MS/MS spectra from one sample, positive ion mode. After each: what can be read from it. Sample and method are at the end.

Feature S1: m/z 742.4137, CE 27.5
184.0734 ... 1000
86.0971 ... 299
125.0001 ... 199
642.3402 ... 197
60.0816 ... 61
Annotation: Fragments with one fitting formula: 86.0971 C5H12N+. Formula candidates: C39H61NNaO11+ 0.47. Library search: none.

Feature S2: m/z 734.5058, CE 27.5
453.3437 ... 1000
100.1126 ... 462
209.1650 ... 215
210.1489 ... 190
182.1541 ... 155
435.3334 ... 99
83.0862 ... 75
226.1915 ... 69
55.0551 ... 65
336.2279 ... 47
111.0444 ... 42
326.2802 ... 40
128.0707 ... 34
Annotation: Fragments with one fitting formula: 100.1126 C6H14N+, 83.0862 C6H11+. No confident formula. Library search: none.

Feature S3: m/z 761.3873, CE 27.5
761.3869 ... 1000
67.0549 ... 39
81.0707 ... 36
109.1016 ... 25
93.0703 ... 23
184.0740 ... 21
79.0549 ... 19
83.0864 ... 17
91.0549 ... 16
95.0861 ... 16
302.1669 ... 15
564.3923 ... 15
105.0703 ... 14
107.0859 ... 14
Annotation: Fragments with one fitting formula: 109.1016 C8H13+, 107.0859 C8H11+, 105.0703 C8H9+, 95.0861 C7H11+, 93.0703 C7H9+, 91.0549 C7H7+, 79.0549 C6H7+, 67.0549 C5H7+. Often a marker: 91.0549 (benzyl or tropylium); isomers are possible. No confident formula. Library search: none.

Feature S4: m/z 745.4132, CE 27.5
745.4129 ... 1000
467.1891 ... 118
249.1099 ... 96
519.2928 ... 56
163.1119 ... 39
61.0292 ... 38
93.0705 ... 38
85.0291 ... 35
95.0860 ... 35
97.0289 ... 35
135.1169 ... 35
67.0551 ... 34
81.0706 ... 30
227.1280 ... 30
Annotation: C39H62NaO12+; most likely C39H62O12 as [M+Na]+. No structure assigned.
Annotated peaks: m/z 745.4129 C39H62NaO12+ precursor; m/z 519.2928 C27H44NaO8+; m/z 467.1891 C21H32NaO10+; m/z 249.1099 C12H18NaO4+; m/z 227.1280 C12H19O4+; m/z 163.1119 C11H15O+; m/z 135.1169 C10H15+; m/z 97.0289 C5H5O2+; m/z 95.0860 C7H11+; m/z 93.0705 C7H9+; m/z 85.0291 C4H5O2+; m/z 81.0706 C6H9+; m/z 67.0551 C5H7+; m/z 61.0292 C2H5O2+

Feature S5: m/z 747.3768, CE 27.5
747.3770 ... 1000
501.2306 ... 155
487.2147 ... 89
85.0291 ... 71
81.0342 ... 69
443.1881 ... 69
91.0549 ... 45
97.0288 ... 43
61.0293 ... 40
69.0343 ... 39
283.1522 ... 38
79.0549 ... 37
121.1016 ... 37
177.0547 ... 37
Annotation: C34H60NaO16+; most likely C34H60O16 as [M+Na]+. No structure assigned.
Annotated peaks: m/z 747.3770 C34H60NaO16+ precursor; m/z 501.2306 C22H38NaO11+; m/z 487.2147 C21H36NaO11+; m/z 283.1522 C13H24NaO5+; m/z 177.0547 C10H9O3+; m/z 121.1016 C9H13+; m/z 97.0288 C5H5O2+; m/z 91.0549 C7H7+; m/z 85.0291 C4H5O2+; m/z 81.0342 C5H5O+; m/z 79.0549 C6H7+; m/z 69.0343 C4H5O+; m/z 61.0293 C2H5O2+

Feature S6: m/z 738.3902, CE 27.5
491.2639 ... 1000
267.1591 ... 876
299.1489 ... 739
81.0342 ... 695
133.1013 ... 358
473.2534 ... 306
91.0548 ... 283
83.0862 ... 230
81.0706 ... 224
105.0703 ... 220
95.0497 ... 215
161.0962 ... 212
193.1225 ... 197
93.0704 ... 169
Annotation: Ion formula probably C34H60NO16+.
Annotated peaks: m/z 299.1489 C15H23O6+; m/z 267.1591 C15H23O4+; m/z 193.1225 C12H17O2+; m/z 161.0962 C11H13O+; m/z 133.1013 C10H13+; m/z 105.0703 C8H9+; m/z 95.0497 C6H7O+; m/z 93.0704 C7H9+; m/z 91.0548 C7H7+; m/z 83.0862 C6H11+; m/z 81.0706 C6H9+; m/z 81.0342 C5H5O+

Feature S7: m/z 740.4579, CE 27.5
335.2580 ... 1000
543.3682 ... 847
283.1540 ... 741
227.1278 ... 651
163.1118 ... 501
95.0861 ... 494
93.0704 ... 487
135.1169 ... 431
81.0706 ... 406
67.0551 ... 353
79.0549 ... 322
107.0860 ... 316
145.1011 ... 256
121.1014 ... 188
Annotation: Ion formula probably C39H66NO12+.
Annotated peaks: m/z 543.3682 C33H51O6+; m/z 335.2580 C21H35O3+; m/z 283.1540 C15H23O5+; m/z 227.1278 C12H19O4+; m/z 163.1118 C11H15O+; m/z 145.1011 C11H13+; m/z 135.1169 C10H15+; m/z 121.1014 C9H13+; m/z 107.0860 C8H11+; m/z 95.0861 C7H11+; m/z 93.0704 C7H9+; m/z 81.0706 C6H9+; m/z 79.0549 C6H7+; m/z 67.0551 C5H7+

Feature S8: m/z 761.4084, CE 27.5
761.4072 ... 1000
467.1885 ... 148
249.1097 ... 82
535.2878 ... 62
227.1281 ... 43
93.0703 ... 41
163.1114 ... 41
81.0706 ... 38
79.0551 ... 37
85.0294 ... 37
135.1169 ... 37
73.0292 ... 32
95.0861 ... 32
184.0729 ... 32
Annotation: Fragments with one fitting formula: 135.1169 C10H15+, 95.0861 C7H11+, 93.0703 C7H9+, 81.0706 C6H9+, 73.0292 C3H5O2+. No confident formula. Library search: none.

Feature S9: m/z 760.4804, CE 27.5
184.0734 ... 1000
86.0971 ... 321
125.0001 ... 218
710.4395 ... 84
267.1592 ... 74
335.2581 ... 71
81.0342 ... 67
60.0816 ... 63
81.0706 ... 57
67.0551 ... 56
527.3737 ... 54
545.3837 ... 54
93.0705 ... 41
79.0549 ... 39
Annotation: Fragments with one fitting formula: 86.0971 C5H12N+, 81.0706 C6H9+, 81.0342 C5H5O+. No confident formula. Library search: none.

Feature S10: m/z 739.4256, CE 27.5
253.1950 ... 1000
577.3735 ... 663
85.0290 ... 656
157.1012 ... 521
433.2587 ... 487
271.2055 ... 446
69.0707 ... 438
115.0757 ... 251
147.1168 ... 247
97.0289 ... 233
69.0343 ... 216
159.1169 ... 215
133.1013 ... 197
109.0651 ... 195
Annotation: Tentatively Funkioside C, CC1CCC2(OC1)OC1CC3C4CC=C5CC(OC6OC(CO)C(OC7OC(CO)C(O)C(O)C7O)C(O)C6O)CCC5(C)C4CCC3(C)C1C2C or a related isomer (C39H62O13, [M+H]+). Class: Steroids and steroid derivatives.
Annotated peaks: m/z 577.3735 C33H53O8+; m/z 433.2587 C25H37O6+; m/z 271.2055 C19H27O+; m/z 253.1950 C19H25+; m/z 159.1169 C12H15+; m/z 157.1012 C12H13+; m/z 147.1168 C11H15+; m/z 133.1013 C10H13+; m/z 115.0757 C6H11O2+; m/z 109.0651 C7H9O+; m/z 97.0289 C5H5O2+; m/z 85.0290 C4H5O2+; m/z 69.0707 C5H9+; m/z 69.0343 C4H5O+
Possible structures (probability): Melongoside F, CC1CCC2(OC1)OC1CC3C4CC=C5CC(OC6OC(CO)C(O)C(O)C6OC6OC(CO)C(O)C(O)C6O)CCC5(C)C4CCC3(C)C1C2C as [M+H]+: 0.10; Funkioside C, CC1CCC2(OC1)OC1CC3C4CC=C5CC(OC6OC(CO)C(OC7OC(CO)C(O)C(O)C7O)C(O)C6O)CCC5(C)C4CCC3(C)C1C2C as [M+H]+: 0.05; CC(CCC1(O)OC2CC3C4CC=C5CC(OC6OC(CO)C(O)C(O)C6O)CCC5(C)C4CCC3(C)C2C1C)COC1OC(CO)C(O)C(O)C1O as [M+H-H2O]+: 0.05; something else: 0.80

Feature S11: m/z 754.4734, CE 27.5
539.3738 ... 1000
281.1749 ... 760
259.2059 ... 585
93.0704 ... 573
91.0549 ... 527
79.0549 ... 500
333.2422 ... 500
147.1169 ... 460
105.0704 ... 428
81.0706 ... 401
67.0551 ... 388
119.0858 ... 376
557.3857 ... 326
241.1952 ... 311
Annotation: Formula candidates: C40H68NO12+ 0.65. Assuming C40H68NO12+: assigned ions: 557.3857 C34H53O6+, 333.2422 C21H33O3+, 281.1749 C16H25O4+, 259.2059 C18H27O+, 241.1952 C18H25+, 147.1169 C11H15+, 119.0858 C9H11+, 105.0704 C8H9+, 93.0704 C7H9+, 91.0549 C7H7+, 81.0706 C6H9+, 79.0549 C6H7+, 67.0551 C5H7+. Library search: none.

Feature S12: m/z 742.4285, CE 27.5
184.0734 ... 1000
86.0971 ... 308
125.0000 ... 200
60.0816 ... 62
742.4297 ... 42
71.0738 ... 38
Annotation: Fragments with one fitting formula: 86.0971 C5H12N+. Formula candidates: C38H65NO11P+ 0.28. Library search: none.

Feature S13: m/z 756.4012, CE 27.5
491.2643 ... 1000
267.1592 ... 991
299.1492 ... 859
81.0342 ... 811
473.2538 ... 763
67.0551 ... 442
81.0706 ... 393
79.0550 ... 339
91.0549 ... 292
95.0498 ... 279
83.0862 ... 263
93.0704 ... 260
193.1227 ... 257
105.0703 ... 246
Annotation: Fragments with one fitting formula: 105.0703 C8H9+, 95.0498 C6H7O+, 93.0704 C7H9+, 91.0549 C7H7+, 83.0862 C6H11+, 81.0706 C6H9+, 81.0342 C5H5O+, 79.0550 C6H7+. Often a marker: 91.0549 (benzyl or tropylium); isomers are possible. No confident formula. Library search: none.

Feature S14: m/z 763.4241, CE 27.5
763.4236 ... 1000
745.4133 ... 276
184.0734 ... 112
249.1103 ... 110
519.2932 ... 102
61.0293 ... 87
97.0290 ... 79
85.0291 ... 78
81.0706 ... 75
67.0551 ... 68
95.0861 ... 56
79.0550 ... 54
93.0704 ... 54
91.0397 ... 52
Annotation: Mass differences fit H2O to 745.4133. Fragments with one fitting formula: 97.0290 C5H5O2+, 95.0861 C7H11+, 93.0704 C7H9+, 91.0397 C3H7O3+, 85.0291 C4H5O2+, 81.0706 C6H9+, 79.0550 C6H7+. No confident formula. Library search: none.

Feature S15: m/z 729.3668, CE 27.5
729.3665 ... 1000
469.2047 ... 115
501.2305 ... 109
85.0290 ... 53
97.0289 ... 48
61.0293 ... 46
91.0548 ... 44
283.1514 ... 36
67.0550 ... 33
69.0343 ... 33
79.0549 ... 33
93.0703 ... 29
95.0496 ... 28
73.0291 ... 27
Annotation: Ion formula probably C34H58NaO15+.
Annotated peaks: m/z 729.3665 C34H58NaO15+ precursor; m/z 501.2305 C22H38NaO11+; m/z 469.2047 C21H34NaO10+; m/z 283.1514 C13H24NaO5+; m/z 97.0289 C5H5O2+; m/z 95.0496 C6H7O+; m/z 93.0703 C7H9+; m/z 91.0548 C7H7+; m/z 85.0290 C4H5O2+; m/z 79.0549 C6H7+; m/z 73.0291 C3H5O2+; m/z 69.0343 C4H5O+; m/z 67.0550 C5H7+; m/z 61.0293 C2H5O2+

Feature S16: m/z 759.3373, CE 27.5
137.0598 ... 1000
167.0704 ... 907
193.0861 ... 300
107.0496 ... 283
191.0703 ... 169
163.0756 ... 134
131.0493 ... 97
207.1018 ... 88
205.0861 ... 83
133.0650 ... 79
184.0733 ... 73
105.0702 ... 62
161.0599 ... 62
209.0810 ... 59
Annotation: Formula candidates: C43H51O12+ 0.63. The first would be C43H50O12 as [M+H]+. Assuming C43H51O12+: main product ions: 209.0810 C11H13O4+, 207.1018 C12H15O3+, 205.0861 C12H13O3+, 193.0861 C11H13O3+, 191.0703 C11H11O3+, 167.0704 C9H11O3+, 163.0756 C10H11O2+, 161.0599 C10H9O2+, 137.0598 C8H9O2+, 133.0650 C9H9O+, 131.0493 C9H7O+, 107.0496 C7H7O+, 105.0702 C8H9+. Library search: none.

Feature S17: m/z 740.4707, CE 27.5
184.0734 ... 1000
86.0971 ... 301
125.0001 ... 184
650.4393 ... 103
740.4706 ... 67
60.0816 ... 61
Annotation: Fragments with one fitting formula: 86.0971 C5H12N+. Formula candidates: C36H71NO12P+ 0.48; C41H67NNaO9+ 0.32. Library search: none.

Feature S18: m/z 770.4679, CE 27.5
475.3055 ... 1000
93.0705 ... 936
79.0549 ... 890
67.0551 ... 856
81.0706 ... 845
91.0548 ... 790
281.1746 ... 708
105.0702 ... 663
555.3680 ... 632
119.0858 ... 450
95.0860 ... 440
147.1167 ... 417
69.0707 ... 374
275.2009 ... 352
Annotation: Fragments with one fitting formula: 147.1167 C11H15+, 119.0858 C9H11+, 105.0702 C8H9+, 95.0860 C7H11+, 93.0705 C7H9+, 91.0548 C7H7+, 81.0706 C6H9+, 79.0549 C6H7+. Often a marker: 91.0548 (benzyl or tropylium); isomers are possible. No confident formula. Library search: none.

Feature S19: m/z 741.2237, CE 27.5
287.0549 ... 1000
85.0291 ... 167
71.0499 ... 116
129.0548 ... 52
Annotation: Tentatively CC1OC(Oc2c(-c3ccc(O)cc3)oc3cc(OC4OC(CO)C(O)C(O)C4OC4OC(C)C(O)C(O)C4O)cc(O)c3c2=O)C(O)C(O)C1O or a related isomer (C33H40O19, [M+H]+). Class: Flavonoids.
Annotated peaks: m/z 287.0549 C15H11O6+; m/z 129.0548 C6H9O3+; m/z 85.0291 C4H5O2+; m/z 71.0499 C4H7O+
Possible structures for C33H40O19 [M+H]+ (probability): Kaempferol-3-Glucoside-2''-Rhamnoside-7-Rhamnoside, CC1OC(Oc2cc(O)c3c(=O)c(OC4OC(CO)C(O)C(O)C4OC4OC(C)C(O)C(O)C4O)c(-c4ccc(O)cc4)oc3c2)C(O)C(O)C1O: 0.16; CC1OC(Oc2cc(O)c3c(=O)c(OC4OC(C)C(O)C(O)C4OC4OC(CO)C(O)C(O)C4O)c(-c4ccc(O)cc4)oc3c2)C(O)C(O)C1O: 0.10; CC1OC(Oc2c(-c3ccc(O)cc3)oc3cc(OC4OC(CO)C(O)C(O)C4OC4OC(C)C(O)C(O)C4O)cc(O)c3c2=O)C(O)C(O)C1O: 0.09; CC1OC(Oc2cc(O)c3c(=O)c(OC4OC(C)C(OC5OC(CO)C(O)C(O)C5O)C(O)C4O)c(-c4ccc(O)cc4)oc3c2)C(O)C(O)C1O: 0.08; something else: 0.57

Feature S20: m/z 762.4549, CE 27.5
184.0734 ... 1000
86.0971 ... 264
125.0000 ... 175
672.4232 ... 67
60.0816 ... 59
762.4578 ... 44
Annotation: Ion formula probably C38H69NO12P+. Class: Glycerophospholipids.
Annotated peaks: m/z 762.4578 C38H69NO12P+ precursor; m/z 184.0734 C5H15NO4P+; m/z 125.0000 C2H6O4P+; m/z 86.0971 C5H12N+; m/z 60.0816 C3H10N+

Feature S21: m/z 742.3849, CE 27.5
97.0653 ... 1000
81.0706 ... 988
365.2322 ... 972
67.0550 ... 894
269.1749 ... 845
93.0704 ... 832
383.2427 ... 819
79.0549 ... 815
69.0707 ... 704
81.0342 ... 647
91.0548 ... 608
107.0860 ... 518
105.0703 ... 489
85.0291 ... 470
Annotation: Formula candidates: C33H60NO17+ 0.71. The first would be C33H56O17 as [M+NH4]+. Assuming C33H60NO17+: fragments: 383.2427 C21H35O6+, 365.2322 C21H33O5+, 269.1749 C15H25O4+, 107.0860 C8H11+, 105.0703 C8H9+, 97.0653 C6H9O+, 93.0704 C7H9+, 91.0548 C7H7+, 85.0291 C4H5O2+, 81.0706 C6H9+, 81.0342 C5H5O+, 79.0549 C6H7+, 69.0707 C5H9+, 67.0550 C5H7+. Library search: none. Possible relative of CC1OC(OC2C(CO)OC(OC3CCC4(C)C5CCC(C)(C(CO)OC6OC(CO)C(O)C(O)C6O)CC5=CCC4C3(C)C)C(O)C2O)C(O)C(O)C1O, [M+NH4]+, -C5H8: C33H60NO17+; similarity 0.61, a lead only.

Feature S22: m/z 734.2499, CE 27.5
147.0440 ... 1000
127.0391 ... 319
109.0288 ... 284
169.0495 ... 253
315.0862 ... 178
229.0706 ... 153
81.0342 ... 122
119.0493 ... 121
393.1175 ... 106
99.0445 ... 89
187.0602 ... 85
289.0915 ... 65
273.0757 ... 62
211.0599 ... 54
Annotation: C31H44NO19+; most likely C31H40O19 as [M+NH4]+. No structure assigned.
Annotated peaks: m/z 315.0862 C17H15O6+; m/z 289.0915 C12H17O8+; m/z 273.0757 C15H13O5+; m/z 229.0706 C10H13O6+; m/z 211.0599 C10H11O5+; m/z 187.0602 C8H11O5+; m/z 169.0495 C8H9O4+; m/z 147.0440 C9H7O2+; m/z 127.0391 C6H7O3+; m/z 119.0493 C8H7O+; m/z 109.0288 C6H5O2+; m/z 99.0445 C5H7O2+; m/z 81.0342 C5H5O+
Possible structures (probability): COC1OC(COC2(c3ccco3)OC(COC(C)=O)C(OC(C)=O)C(OC(C)=O)C2OC(C)=O)C(OC(C)=O)C(OC(C)=O)C1OC(C)=O as [M+NH4]+: 0.08; CC(=O)NC(C1OC(COC(C)=O)C(OC(C)=O)C(OC(C)=O)C1OC(C)=O)C1OC(COC(C)=O)C(OC(C)=O)C(OC(C)=O)C1OC(C)=O as [M+H]+: 0.04; something else: 0.88

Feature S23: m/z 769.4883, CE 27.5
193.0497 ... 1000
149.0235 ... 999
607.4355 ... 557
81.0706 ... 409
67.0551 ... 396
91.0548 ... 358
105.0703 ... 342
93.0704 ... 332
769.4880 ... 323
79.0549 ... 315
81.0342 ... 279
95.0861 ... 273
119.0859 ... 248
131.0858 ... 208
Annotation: Mass differences fit C6H10O5 to 607.4355. Fragments with one fitting formula: 131.0858 C10H11+, 119.0859 C9H11+, 105.0703 C8H9+, 95.0861 C7H11+, 93.0704 C7H9+, 91.0548 C7H7+, 81.0706 C6H9+, 81.0342 C5H5O+, 79.0549 C6H7+. Often a marker: 91.0548 (benzyl or tropylium); isomers are possible. No confident formula. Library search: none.

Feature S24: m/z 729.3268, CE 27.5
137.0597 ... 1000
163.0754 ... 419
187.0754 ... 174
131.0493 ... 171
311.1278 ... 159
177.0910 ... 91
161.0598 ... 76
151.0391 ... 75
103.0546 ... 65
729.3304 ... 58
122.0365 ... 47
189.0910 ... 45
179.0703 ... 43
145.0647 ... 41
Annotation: Formula candidates: C42H49O11+ 0.69. The first would be C42H48O11 as [M+H]+. Assuming C42H49O11+: main product ions: 311.1278 C19H19O4+, 189.0910 C12H13O2+, 187.0754 C12H11O2+, 179.0703 C10H11O3+, 177.0910 C11H13O2+, 163.0754 C10H11O2+, 161.0598 C10H9O2+, 151.0391 C8H7O3+, 145.0647 C10H9O+, 137.0597 C8H9O2+, 131.0493 C9H7O+, 103.0546 C8H7+. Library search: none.

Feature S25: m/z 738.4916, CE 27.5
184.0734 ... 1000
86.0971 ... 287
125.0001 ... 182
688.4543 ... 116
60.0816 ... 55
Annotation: Formula candidates: C37H73NO11P+ 0.57; C42H69NNaO8+ 0.10. Assuming C37H73NO11P+: peaks explained: 688.4543 C36H67NO9P+, 184.0734 C5H15NO4P+, 125.0001 C2H6O4P+, 86.0971 C5H12N+, 60.0816 C3H10N+. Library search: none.

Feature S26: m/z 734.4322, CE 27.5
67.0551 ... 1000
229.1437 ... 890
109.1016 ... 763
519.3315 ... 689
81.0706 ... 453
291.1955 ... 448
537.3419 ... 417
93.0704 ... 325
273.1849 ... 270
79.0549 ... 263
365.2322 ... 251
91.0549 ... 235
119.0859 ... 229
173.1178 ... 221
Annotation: C36H64NO14+; most likely C36H60O14 as [M+NH4]+. No structure assigned.
Annotated peaks: m/z 537.3419 C30H49O8+; m/z 365.2322 C21H33O5+; m/z 291.1955 C18H27O3+; m/z 273.1849 C18H25O2+; m/z 229.1437 C12H21O4+; m/z 173.1178 C9H17O3+; m/z 119.0859 C9H11+; m/z 109.1016 C8H13+; m/z 93.0704 C7H9+; m/z 91.0549 C7H7+; m/z 81.0706 C6H9+; m/z 79.0549 C6H7+; m/z 67.0551 C5H7+

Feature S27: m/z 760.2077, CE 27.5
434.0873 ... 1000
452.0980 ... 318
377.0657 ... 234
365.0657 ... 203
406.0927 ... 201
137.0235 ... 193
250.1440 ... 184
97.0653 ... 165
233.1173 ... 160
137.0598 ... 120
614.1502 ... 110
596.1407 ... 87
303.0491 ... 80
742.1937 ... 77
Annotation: Mass differences fit C6H10O4 to 614.1502. Fragments with one fitting formula: 97.0653 C6H9O+. No confident formula. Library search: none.

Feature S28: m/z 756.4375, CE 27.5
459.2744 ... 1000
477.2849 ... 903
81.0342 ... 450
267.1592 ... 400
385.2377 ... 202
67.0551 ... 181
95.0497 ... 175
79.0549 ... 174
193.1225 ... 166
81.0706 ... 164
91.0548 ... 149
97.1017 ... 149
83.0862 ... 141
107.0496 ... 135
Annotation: Fragments with one fitting formula: 107.0496 C7H7O+, 97.1017 C7H13+, 95.0497 C6H7O+, 91.0548 C7H7+, 83.0862 C6H11+, 81.0706 C6H9+, 81.0342 C5H5O+, 79.0549 C6H7+. No confident formula. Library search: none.

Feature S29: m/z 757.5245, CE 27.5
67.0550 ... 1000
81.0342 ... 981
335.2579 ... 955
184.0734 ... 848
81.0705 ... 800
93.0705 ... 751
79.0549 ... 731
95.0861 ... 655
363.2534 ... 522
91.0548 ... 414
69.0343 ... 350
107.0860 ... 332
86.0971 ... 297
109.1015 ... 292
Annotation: Fragments with one fitting formula: 109.1015 C8H13+, 107.0860 C8H11+, 95.0861 C7H11+, 93.0705 C7H9+, 91.0548 C7H7+, 86.0971 C5H12N+, 81.0705 C6H9+, 81.0342 C5H5O+, 79.0549 C6H7+. Often a marker: 91.0548 (benzyl or tropylium); isomers are possible. No confident formula. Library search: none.

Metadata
Organism listed for the study: Musa balbisiana
Mass spectrometer: Q Exactive
Title: Reference metabolome of Musa balbisiana, several tissues, redundant spectra removed
